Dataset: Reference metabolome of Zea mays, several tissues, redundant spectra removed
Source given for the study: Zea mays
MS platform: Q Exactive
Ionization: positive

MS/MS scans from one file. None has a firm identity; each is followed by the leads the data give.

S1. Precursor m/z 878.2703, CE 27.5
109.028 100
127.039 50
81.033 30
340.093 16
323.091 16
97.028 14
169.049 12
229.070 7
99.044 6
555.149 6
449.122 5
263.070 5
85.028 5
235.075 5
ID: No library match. No confident formula. Small ions: 169.049 C8H9O4+, 127.039 C6H7O3+, 109.028 C6H5O2+, 99.044 C5H7O2+, 97.028 C5H5O2+, 81.033 C5H5O+.

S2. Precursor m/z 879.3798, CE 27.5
145.028 100 C9H5O2+
177.054 98 C10H9O3+
323.091 56 C19H15O5+
117.033 39 C8H5O+
615.232 31 C34H35N2O9+
439.185 27 C24H27N2O6+
291.064 20 C18H11O4+
263.070 16 C17H11O3+
201.054 12 C12H9O3+
149.060 12 C9H9O2+
89.038 11 C7H5+
235.075 9 C16H11O2+
72.081 9 C4H10N+
587.237 9 C33H35N2O8+
ID: C48H55N4O12+; most likely C48H54N4O12 as [M+H]+. No structure assigned. Estimated probability 0.87.

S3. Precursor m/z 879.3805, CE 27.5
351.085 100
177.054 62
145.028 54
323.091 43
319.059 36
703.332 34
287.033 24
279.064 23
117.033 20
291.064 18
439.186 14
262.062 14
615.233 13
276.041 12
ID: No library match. No confident formula.

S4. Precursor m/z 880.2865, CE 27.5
177.054 100 C10H9O3+
145.028 70 C9H5O2+
127.039 34 C6H7O3+
117.033 21 C8H5O+
109.028 20 C6H5O2+
169.049 17 C8H9O4+
99.044 10 C5H7O2+
81.033 10 C5H5O+
345.096 9 C18H17O7+
149.060 9 C9H9O2+
557.162 7
229.070 5 C10H13O6+
89.039 5 C7H5+
70.065 5
ID: [M+NH4]+ of C40H46O21; a weak lead is COc1cc(C=CC(=O)OCC2OC(COC(C)=O)(OC3OC(COC(C)=O)C(O)C(OC(C)=O)C3OC(C)=O)C(OC(=O)C=Cc3ccc(O)c(OC)c3)C2O)ccc1O or something close to it. Class: Carboxylic acids and derivatives. Estimated probability 0.53.
Ranked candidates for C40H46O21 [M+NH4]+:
COc1cc(C=CC(=O)OCC2OC(COC(C)=O)(OC3OC(COC(C)=O)C(OC(C)=O)C(O)C3OC(C)=O)C(OC(=O)C=Cc3ccc(O)c(OC)c3)C2O)ccc1O, p=0.30
COc1cc(C=CC(=O)OCC2OC(COC(C)=O)(OC3OC(COC(C)=O)C(O)C(OC(C)=O)C3OC(C)=O)C(OC(=O)C=Cc3ccc(O)c(OC)c3)C2O)ccc1O, p=0.19
COc1cc(C=CC(=O)OCC2OC(COC(C)=O)(OC3OC(COC(C)=O)C(OC(C)=O)C(OC(C)=O)C3O)C(OC(=O)C=Cc3ccc(O)c(OC)c3)C2O)ccc1O, p=0.09
other, p=0.42

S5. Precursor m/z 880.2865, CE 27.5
177.054 100 C10H9O3+
145.028 67 C9H5O2+
109.028 47 C6H5O2+
127.039 27 C6H7O3+
117.033 24 C8H5O+
169.049 18 C8H9O4+
81.033 16 C5H5O+
345.096 11 C18H17O7+
149.060 8 C9H9O2+
99.044 6 C5H7O2+
89.038 6 C7H5+
97.028 6 C5H5O2+
303.086 4 C16H15O6+
557.164 4 C28H29O12+
ID: [M+NH4]+ of C40H46O21; a weak lead is COc1cc(C=CC(=O)OCC2OC(COC(C)=O)(OC3OC(COC(C)=O)C(O)C(OC(C)=O)C3OC(C)=O)C(OC(=O)C=Cc3ccc(O)c(OC)c3)C2O)ccc1O or something close to it. Class: Carboxylic acids and derivatives. Estimated probability 0.53.
Ranked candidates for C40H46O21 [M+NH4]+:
COc1cc(C=CC(=O)OCC2OC(COC(C)=O)(OC3OC(COC(C)=O)C(OC(C)=O)C(O)C3OC(C)=O)C(OC(=O)C=Cc3ccc(O)c(OC)c3)C2O)ccc1O, p=0.30
COc1cc(C=CC(=O)OCC2OC(COC(C)=O)(OC3OC(COC(C)=O)C(O)C(OC(C)=O)C3OC(C)=O)C(OC(=O)C=Cc3ccc(O)c(OC)c3)C2O)ccc1O, p=0.19
COc1cc(C=CC(=O)OCC2OC(COC(C)=O)(OC3OC(COC(C)=O)C(OC(C)=O)C(OC(C)=O)C3O)C(OC(=O)C=Cc3ccc(O)c(OC)c3)C2O)ccc1O, p=0.09
other, p=0.42

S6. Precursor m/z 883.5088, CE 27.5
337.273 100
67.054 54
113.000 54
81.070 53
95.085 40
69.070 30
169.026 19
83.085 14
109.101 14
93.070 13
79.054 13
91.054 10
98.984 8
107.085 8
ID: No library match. No confident formula. Small ions: 109.101 C8H13+, 107.085 C8H11+, 95.085 C7H11+, 93.070 C7H9+, 91.054 C7H7+, 83.085 C6H11+, 81.070 C6H9+, 79.054 C6H7+, 69.070 C5H9+, 67.054 C5H7+.

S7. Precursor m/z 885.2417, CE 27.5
885.240 100 C40H46NaO21+ (precursor)
145.028 25 C9H5O2+
177.054 23 C10H9O3+
343.078 17 C16H16NaO7+
117.033 11 C8H5O+
199.036 5 C10H8NaO3+
597.159 4
149.059 4 C9H9O2+
109.028 4 C6H5O2+
89.038 3 C7H5+
127.039 3 C6H7O3+
579.147 3
81.033 3 C5H5O+
169.050 2 C8H9O4+
ID: [M+Na]+ of C40H46O21; a weak lead is COc1cc(C=CC(=O)OCC2OC(COC(C)=O)(OC3OC(COC(C)=O)C(OC(C)=O)C(O)C3OC(C)=O)C(OC(=O)C=Cc3ccc(O)c(OC)c3)C2O)ccc1O or something close to it. Class: Carboxylic acids and derivatives. Estimated probability 0.53.
Ranked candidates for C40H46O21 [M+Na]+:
COc1cc(C=CC(=O)OCC2OC(COC(C)=O)(OC3OC(COC(C)=O)C(OC(C)=O)C(O)C3OC(C)=O)C(OC(=O)C=Cc3ccc(O)c(OC)c3)C2O)ccc1O, p=0.53
COc1cc(C=CC(=O)OCC2OC(COC(C)=O)(OC3OC(COC(C)=O)C(OC(C)=O)C(OC(C)=O)C3O)C(OC(=O)C=Cc3ccc(O)c(OC)c3)C2O)ccc1O, p=0.10
COc1cc(C=CC(=O)OCC2OC(COC(C)=O)(OC3OC(COC(C)=O)C(O)C(OC(C)=O)C3OC(C)=O)C(OC(=O)C=Cc3ccc(O)c(OC)c3)C2O)ccc1O, p=0.08
COc1cc(C=CC(=O)OCC2OC(CO)(OC3OC(COC(C)=O)C(OC(C)=O)C(OC(C)=O)C3OC(C)=O)C(OC(=O)C=Cc3ccc(O)c(OC)c3)C2O)ccc1O, p=0.05
other, p=0.24

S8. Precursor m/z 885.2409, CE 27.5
885.240 100 C40H46NaO21+ (precursor)
177.054 28 C10H9O3+
145.028 27 C9H5O2+
343.078 15 C16H16NaO7+
117.033 11 C8H5O+
199.037 6 C10H8NaO3+
109.028 5 C6H5O2+
89.038 3 C7H5+
127.039 3 C6H7O3+
81.033 3 C5H5O+
178.058 3
169.049 3 C8H9O4+
579.148 3
149.060 2 C9H9O2+
ID: [M+Na]+ of C40H46O21; a weak lead is COc1cc(C=CC(=O)OCC2OC(COC(C)=O)(OC3OC(COC(C)=O)C(OC(C)=O)C(O)C3OC(C)=O)C(OC(=O)C=Cc3ccc(O)c(OC)c3)C2O)ccc1O or something close to it. Estimated probability 0.53.
Ranked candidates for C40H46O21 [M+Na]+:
COc1cc(C=CC(=O)OCC2OC(COC(C)=O)(OC3OC(COC(C)=O)C(OC(C)=O)C(O)C3OC(C)=O)C(OC(=O)C=Cc3ccc(O)c(OC)c3)C2O)ccc1O, p=0.53
COc1cc(C=CC(=O)OCC2OC(COC(C)=O)(OC3OC(COC(C)=O)C(OC(C)=O)C(OC(C)=O)C3O)C(OC(=O)C=Cc3ccc(O)c(OC)c3)C2O)ccc1O, p=0.10
COc1cc(C=CC(=O)OCC2OC(COC(C)=O)(OC3OC(COC(C)=O)C(O)C(OC(C)=O)C3OC(C)=O)C(OC(=O)C=Cc3ccc(O)c(OC)c3)C2O)ccc1O, p=0.08
COc1cc(C=CC(=O)OCC2OC(CO)(OC3OC(COC(C)=O)C(OC(C)=O)C(OC(C)=O)C3OC(C)=O)C(OC(=O)C=Cc3ccc(O)c(OC)c3)C2O)ccc1O, p=0.05
other, p=0.24

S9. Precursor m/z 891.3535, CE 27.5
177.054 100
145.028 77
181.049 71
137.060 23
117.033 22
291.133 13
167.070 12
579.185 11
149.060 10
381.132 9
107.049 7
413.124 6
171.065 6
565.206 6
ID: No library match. No confident formula. Small ions: 171.065 C8H11O4+, 167.070 C9H11O3+, 137.060 C8H9O2+, 107.049 C7H7O+.

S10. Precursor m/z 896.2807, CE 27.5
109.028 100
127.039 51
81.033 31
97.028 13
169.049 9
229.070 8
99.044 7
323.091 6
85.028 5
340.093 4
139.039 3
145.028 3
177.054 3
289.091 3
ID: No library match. No confident formula. Small ions: 169.049 C8H9O4+, 127.039 C6H7O3+, 109.028 C6H5O2+, 99.044 C5H7O2+, 97.028 C5H5O2+, 85.028 C4H5O2+, 81.033 C5H5O+.

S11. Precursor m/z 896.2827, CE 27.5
109.028 100 C6H5O2+
146.060 57
127.039 54 C6H7O3+
162.055 39 C9H8NO2+
81.033 28 C5H5O+
169.049 13 C8H9O4+
97.028 12 C5H5O2+
147.063 12
323.091 9 C19H15O5+
145.028 9 C9H5O2+
177.054 8 C10H9O3+
174.055 8 C10H8NO2+
85.028 7 C4H5O2+
229.070 7 C10H13O6+
ID: Best ion formula, uncertain: C40H50NO22+. Class: Carboxylic acids and derivatives. Estimated probability 0.82.

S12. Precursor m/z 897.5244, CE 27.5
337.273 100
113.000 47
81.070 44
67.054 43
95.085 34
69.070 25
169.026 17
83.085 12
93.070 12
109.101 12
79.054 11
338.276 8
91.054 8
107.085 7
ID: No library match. No confident formula. Small ions: 109.101 C8H13+, 107.085 C8H11+, 95.085 C7H11+, 93.070 C7H9+, 91.054 C7H7+, 83.085 C6H11+, 81.070 C6H9+, 79.054 C6H7+, 69.070 C5H9+, 67.054 C5H7+.

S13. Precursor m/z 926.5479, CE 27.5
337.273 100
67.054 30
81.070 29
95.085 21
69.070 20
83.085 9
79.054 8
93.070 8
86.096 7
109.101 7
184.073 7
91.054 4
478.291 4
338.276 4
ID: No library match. No confident formula. Small ions: 109.101 C8H13+, 95.085 C7H11+, 93.070 C7H9+, 86.096 C5H12N+, 83.085 C6H11+, 81.070 C6H9+, 79.054 C6H7+, 69.070 C5H9+, 67.054 C5H7+.

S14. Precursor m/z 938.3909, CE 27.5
147.044 100 C9H7O2+
119.049 28 C8H7O+
177.054 27 C10H9O3+
938.390 25 C47H60N3O17+ (precursor)
204.102 22 C12H14NO2+
145.028 17 C9H5O2+
91.054 10 C7H7+
72.081 10 C4H10N+
468.248 10 C26H34N3O5+
162.055 7 C9H8NO2+
234.112 6 C13H16NO3+
148.047 5
469.253 5
117.033 5 C8H5O+
ID: Best ion formula, uncertain: C47H60N3O17+. Estimated probability 0.50.
